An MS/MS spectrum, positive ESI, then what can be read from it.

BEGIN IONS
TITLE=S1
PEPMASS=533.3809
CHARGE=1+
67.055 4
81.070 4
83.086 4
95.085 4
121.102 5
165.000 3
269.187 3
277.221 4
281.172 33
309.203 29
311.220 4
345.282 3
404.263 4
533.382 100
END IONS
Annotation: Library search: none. No formula scored well. Small ions: 121.102 C9H13+, 95.085 C7H11+, 83.086 C6H11+, 81.070 C6H9+, 67.055 C5H7+. Eluted at 464 s.

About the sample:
Organism: Homo sapiens
MS platform: Q Exactive
Study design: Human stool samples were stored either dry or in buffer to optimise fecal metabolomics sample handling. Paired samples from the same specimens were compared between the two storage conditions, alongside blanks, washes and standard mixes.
Sample metadata: material: stool; treatment: stored dry (no buffer); method: C18 RP UHPLC positive, Q Exactive
Study: Neurogerm Core buffer-stored samples.
Tags: GNPS, Metabolomics, Stool, Feces, Buffered, Optimization
MassIVE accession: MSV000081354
